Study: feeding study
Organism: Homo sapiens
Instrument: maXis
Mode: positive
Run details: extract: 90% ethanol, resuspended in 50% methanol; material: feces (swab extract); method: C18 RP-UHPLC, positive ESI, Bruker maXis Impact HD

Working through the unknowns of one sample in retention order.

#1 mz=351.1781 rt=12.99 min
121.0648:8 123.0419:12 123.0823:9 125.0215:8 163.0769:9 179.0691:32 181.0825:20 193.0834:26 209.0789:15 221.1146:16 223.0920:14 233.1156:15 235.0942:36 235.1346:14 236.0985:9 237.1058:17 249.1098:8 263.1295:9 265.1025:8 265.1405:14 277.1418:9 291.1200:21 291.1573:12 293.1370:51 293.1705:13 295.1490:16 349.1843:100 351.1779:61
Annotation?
C17H28NaO6+; most likely C17H28O6 as [M+Na]+. No structure assigned. This scan alone may not settle the call. (p = 0.77).
Peaks: 121.0648 C8H9O+ | 125.0215 C4H6NaO3+ | 163.0769 C10H11O2+ (loss of C7H17NaO4) | 221.1146 C11H18NaO3+ (loss of C6H10O3) | 223.0920 C10H16NaO4+ (loss of C7H12O2) | 235.0942 C11H16NaO4+ (loss of C6H12O2) | 235.1346 C14H19O3+ (loss of C3H9NaO3) | 263.1295 C15H19O4+ (loss of C2H9NaO2) | 265.1025 C12H18NaO5+ (loss of C5H10O) | 291.1200 C14H20NaO5+ (loss of C3H8O) | 291.1573 C15H24NaO4+ (loss of C2H4O2) | 293.1705 C15H26NaO4+ (loss of C2H2O2) | 295.1490 C14H24NaO5+ (loss of C3H4O) | 351.1779 C17H28NaO6+ (precursor)

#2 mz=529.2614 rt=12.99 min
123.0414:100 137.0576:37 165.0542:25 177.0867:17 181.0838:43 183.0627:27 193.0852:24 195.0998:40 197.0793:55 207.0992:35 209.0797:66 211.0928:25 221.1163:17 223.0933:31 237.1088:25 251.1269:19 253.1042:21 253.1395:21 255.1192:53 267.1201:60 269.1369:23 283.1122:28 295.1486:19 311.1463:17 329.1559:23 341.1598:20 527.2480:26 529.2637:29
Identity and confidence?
Tentative formulas, best first: C24H42NaO11+ (score 0.12, explains 100%).

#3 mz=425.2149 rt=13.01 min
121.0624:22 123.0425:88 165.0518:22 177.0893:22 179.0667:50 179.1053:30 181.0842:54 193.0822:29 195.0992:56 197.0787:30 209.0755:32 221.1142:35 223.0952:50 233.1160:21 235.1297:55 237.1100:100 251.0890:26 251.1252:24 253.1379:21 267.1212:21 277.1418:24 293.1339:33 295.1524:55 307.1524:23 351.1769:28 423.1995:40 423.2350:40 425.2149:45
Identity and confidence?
C20H34NaO8+; most likely C20H34O8 as [M+Na]+. No structure assigned. (p = 0.89).
Peaks: 121.0624 C6H10NaO+ | 165.0518 C7H10NaO3+ | 221.1142 C11H18NaO3+ | 235.1297 C12H20NaO3+ (loss of C8H14O5) | 251.0890 C11H16NaO5+ (loss of C9H18O3) | 277.1418 C14H22NaO4+ (loss of C6H12O4) | 293.1339 C14H22NaO5+ (loss of C6H12O3) | 425.2149 C20H34NaO8+ (precursor)
